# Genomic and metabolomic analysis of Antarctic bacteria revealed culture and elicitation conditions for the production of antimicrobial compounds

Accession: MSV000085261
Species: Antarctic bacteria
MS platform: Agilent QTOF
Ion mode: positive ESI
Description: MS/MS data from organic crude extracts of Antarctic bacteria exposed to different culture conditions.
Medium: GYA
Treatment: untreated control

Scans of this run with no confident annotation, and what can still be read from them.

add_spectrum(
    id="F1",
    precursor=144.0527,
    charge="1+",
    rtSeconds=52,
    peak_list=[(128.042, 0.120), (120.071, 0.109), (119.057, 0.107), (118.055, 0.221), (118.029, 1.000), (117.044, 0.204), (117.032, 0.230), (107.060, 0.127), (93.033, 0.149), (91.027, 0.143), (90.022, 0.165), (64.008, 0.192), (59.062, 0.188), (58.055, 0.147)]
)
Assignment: Mass differences fit 3 H2O to 90.022. No confident formula. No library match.

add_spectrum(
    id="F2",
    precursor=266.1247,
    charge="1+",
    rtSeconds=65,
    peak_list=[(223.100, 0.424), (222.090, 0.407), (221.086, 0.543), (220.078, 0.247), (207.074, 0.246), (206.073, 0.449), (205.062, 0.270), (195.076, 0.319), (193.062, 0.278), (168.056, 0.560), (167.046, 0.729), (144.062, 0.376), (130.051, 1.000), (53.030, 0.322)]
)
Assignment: No confident formula. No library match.

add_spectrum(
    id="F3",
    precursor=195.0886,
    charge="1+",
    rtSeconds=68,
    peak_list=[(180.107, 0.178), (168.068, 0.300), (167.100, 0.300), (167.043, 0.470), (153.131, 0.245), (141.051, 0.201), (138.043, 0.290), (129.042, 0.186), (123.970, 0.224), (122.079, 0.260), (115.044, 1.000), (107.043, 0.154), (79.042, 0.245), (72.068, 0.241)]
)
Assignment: No confident formula. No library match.

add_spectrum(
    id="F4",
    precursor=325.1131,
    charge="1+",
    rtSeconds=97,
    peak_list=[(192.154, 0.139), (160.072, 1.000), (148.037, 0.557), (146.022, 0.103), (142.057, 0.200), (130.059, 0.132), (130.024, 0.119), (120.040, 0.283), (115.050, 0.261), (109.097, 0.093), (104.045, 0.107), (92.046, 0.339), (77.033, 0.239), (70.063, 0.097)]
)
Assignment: Tentative formulas, best first: C13H17N4O6+ (76% of fragment height). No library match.

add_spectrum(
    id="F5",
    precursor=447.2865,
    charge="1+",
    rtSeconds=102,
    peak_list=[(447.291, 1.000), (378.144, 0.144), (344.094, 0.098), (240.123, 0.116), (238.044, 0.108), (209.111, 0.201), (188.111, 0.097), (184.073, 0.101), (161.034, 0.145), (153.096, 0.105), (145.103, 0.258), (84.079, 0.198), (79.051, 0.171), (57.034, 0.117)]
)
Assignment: Small ions: 84.079 C5H10N+, 57.034 C3H5O+. Commonly read as 84.079 (lysine or pipecolate immonium), though other structures fit. No confident formula. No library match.

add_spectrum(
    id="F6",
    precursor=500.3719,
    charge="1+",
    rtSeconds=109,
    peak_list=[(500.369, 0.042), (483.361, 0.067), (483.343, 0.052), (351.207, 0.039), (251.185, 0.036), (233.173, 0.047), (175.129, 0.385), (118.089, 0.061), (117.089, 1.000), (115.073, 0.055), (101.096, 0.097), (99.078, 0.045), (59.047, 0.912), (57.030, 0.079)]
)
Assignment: Ion formula C24H54NO9+; adduct and structure open. This scan alone may not settle the call. Much of the strong signal is not assigned to this ion.

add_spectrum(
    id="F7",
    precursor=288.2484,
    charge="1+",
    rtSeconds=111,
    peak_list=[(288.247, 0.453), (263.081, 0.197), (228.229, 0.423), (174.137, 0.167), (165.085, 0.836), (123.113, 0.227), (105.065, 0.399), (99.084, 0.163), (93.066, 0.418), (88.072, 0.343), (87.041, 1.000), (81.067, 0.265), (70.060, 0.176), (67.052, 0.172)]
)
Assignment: Mass differences fit C2H4O2 to 228.229. No confident formula. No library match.

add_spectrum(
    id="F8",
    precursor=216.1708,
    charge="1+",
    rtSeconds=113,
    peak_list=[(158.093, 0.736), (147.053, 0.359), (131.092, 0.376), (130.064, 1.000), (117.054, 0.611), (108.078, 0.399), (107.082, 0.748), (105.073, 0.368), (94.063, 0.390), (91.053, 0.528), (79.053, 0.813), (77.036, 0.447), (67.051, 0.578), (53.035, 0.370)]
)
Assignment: No confident formula. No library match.

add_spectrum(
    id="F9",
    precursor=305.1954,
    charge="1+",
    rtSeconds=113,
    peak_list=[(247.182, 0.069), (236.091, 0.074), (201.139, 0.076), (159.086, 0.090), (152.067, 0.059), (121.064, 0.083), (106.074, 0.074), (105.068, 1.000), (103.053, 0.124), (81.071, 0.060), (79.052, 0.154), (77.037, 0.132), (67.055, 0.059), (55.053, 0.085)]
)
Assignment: Small ions: 81.071 C6H9+, 67.055 C5H7+, 55.053 C4H7+. No confident formula. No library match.

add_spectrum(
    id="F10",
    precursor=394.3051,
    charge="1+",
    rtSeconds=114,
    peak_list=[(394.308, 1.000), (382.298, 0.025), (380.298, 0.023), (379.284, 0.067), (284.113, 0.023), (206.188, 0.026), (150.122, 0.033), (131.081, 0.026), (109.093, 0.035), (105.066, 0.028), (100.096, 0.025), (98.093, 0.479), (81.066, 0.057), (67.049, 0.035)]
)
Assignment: Ion formula probably C27H40NO+. This scan alone may not settle the call.

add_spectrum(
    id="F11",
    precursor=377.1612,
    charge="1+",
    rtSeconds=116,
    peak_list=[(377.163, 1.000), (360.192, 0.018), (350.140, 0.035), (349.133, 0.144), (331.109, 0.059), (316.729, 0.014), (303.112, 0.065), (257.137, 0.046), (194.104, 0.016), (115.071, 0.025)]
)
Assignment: Mass differences fit C2H4 to 349.133. Ion formula probably C24H26O2P+. This scan alone may not settle the call.

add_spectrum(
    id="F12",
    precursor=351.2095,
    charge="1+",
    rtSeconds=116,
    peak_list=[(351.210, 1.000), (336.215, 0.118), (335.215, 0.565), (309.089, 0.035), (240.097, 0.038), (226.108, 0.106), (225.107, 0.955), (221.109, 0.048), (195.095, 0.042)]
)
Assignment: Tentative formulas, best first: C19H31N2O2S+ (58% of fragment height). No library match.

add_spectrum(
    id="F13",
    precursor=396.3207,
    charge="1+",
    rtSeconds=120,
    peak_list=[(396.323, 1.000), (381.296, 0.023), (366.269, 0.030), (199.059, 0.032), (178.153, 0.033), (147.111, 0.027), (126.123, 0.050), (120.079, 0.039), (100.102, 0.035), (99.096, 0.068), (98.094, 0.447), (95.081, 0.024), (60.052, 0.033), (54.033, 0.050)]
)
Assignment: Small ions: 147.111 C6H15N2O2+, 54.033 C3H4N+. No confident formula. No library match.

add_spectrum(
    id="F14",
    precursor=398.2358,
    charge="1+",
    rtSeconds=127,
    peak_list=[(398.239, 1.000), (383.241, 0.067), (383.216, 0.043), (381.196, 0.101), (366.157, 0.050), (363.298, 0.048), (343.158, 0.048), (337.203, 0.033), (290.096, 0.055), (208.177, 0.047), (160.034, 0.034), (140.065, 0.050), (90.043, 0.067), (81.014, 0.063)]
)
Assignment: Ion formula probably C21H33N3NaO3+. Another ion of the same compound would help confirm this.

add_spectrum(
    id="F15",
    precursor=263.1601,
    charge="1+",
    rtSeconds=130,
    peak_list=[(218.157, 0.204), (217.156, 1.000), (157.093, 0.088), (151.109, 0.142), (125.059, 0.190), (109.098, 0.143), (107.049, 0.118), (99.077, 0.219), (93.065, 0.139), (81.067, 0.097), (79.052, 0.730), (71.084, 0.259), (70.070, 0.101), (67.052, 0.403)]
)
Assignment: Mass differences fit CH2O2 to 217.156. Ion formula probably C14H24NaO3+. This spectrum alone may not be enough to confirm it.

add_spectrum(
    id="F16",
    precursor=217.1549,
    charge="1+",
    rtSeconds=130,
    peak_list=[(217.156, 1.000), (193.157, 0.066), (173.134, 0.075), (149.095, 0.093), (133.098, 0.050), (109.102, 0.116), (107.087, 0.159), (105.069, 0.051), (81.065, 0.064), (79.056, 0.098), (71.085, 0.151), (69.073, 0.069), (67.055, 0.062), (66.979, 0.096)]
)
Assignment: Small ions: 109.102 C8H13+, 71.085 C5H11+, 67.055 C5H7+. No confident formula. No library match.

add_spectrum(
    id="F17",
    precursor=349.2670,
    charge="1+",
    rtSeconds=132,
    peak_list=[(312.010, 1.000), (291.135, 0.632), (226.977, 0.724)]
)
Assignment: Ion formula probably C20H38NaO3+. Another ion of the same compound would help confirm this.

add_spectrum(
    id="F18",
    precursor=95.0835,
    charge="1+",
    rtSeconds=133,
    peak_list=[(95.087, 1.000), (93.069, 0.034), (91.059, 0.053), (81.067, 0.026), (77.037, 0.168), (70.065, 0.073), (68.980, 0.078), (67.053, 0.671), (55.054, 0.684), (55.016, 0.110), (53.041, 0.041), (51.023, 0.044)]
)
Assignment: Mass differences fit C2H4 to 67.053. Small ions: 55.054 C4H7+. No confident formula. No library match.

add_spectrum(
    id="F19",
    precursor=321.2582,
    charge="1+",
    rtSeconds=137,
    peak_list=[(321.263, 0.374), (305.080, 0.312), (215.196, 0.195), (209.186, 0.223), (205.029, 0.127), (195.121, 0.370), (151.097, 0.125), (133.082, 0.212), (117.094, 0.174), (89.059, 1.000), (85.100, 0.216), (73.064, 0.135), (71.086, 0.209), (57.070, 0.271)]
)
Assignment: Small ions: 89.059 C4H9O2+, 85.100 C6H13+, 71.086 C5H11+, 57.070 C4H9+. Commonly read as 89.059 (polyethylene glycol unit), though other structures fit. No confident formula. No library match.

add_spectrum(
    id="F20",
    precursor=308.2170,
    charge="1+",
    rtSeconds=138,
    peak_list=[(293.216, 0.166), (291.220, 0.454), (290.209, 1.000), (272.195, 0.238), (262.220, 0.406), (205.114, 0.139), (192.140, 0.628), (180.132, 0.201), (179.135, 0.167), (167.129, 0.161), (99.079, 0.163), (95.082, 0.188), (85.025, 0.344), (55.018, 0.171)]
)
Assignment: Mass differences fit 2 H2O to 272.195. Small ions: 55.018 C3H3O+. No confident formula. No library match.

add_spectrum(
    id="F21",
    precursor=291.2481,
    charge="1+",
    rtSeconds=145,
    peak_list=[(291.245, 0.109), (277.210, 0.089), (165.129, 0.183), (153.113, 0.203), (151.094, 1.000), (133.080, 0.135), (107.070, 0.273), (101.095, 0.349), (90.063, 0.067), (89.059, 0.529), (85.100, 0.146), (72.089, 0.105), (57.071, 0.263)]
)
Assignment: Small ions: 89.059 C4H9O2+, 85.100 C6H13+, 57.071 C4H9+. Commonly read as 89.059 (polyethylene glycol unit), though other structures fit. No confident formula. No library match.

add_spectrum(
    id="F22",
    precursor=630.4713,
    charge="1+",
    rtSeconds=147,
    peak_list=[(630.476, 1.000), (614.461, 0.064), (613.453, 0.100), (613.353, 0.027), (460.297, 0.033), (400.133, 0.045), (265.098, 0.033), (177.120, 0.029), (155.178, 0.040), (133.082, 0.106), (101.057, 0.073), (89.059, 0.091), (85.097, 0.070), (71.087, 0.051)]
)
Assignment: Ion formula C31H68NO11+; adduct and structure open. This scan alone may not settle the call.

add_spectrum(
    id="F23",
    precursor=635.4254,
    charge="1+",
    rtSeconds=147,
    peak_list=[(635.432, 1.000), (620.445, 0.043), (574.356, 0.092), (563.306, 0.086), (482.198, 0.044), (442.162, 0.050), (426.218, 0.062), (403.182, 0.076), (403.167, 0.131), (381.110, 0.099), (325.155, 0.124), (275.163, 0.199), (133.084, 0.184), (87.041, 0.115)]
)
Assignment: Ion formula probably C31H64NaO11+. Another ion of the same compound would help confirm this.

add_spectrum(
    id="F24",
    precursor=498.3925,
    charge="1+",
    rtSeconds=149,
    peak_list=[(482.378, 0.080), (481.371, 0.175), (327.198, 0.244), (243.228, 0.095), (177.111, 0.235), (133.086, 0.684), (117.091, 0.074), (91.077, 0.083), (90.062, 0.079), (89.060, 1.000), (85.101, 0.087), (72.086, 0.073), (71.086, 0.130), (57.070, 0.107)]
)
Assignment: Main product ions: 481.371 C25H53O8+, 327.198 C14H31O8+, 177.111 C8H17O4+, 133.086 C6H13O3+, 89.060 C4H9O2+, 71.086 C5H11+. [M+NH4]+ of C25H52O8; a weak lead is CCCCCCCCCCCOCCOCCOCCOCCOCCOCCOCCO or something close to it. Class: Organooxygen compounds.
Ranked candidates for C25H52O8 [M+NH4]+: CCCCCCCCCCCOCCOCCOCCOCCOCCOCCOCCO (53%) | other (47%)

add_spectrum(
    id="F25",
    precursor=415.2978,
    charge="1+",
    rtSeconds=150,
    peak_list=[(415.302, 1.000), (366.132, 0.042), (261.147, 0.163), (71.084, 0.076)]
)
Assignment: Ion formula C21H44NaO6+; adduct and structure open. Another ion of the same compound would help confirm this.

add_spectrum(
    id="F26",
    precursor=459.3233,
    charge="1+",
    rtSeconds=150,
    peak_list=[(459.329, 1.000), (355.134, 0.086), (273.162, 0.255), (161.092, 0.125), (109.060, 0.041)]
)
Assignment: Ion formula C23H48NaO7+; adduct and structure open. Another ion of the same compound would help confirm this.

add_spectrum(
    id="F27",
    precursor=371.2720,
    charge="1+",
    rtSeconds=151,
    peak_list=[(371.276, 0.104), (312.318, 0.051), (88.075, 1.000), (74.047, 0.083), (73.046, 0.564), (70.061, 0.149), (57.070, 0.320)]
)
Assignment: Ion formula probably C19H40NaO5+. Another ion of the same compound would help confirm this. Much of the strong signal is not assigned to this ion.

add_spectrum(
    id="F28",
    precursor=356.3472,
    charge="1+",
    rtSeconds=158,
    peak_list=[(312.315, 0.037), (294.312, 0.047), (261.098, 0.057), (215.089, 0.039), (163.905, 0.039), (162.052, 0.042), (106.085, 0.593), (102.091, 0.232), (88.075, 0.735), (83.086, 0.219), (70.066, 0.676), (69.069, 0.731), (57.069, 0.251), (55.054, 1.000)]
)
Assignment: Main product ions: 88.075 C4H10NO+, 69.069 C5H9+, 55.054 C4H7+. Likely n-oleyldiethanolamine, CCCCCCCCC=CCCCCCCCCN(CCO)CCO or a close isomer (C22H45NO2, [M+H]+).
Ranked candidates for C22H45NO2 [M+H]+: n-oleyldiethanolamine, CCCCCCCCC=CCCCCCCCCN(CCO)CCO (71%) | other (29%)

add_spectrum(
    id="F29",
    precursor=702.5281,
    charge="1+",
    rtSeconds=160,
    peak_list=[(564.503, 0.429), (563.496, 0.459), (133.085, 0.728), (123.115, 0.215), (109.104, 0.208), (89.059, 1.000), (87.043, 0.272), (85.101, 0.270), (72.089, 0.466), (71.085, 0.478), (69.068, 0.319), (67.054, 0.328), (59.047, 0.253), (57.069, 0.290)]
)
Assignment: Ion formula probably C35H76NO12+. This scan alone may not settle the call.
Ranked candidates for C35H72O12 [M+NH4]+: CCCCCCCCCCCCCOCCOCCOCCOCCOCCOCCOCCOCCOCCOCCOCCO (27%) | CC(C)CCCCCCCCCCOCCOCCOCCOCCOCCOCCOCCOCCOCCOCCOCCO (3%) | other (70%)
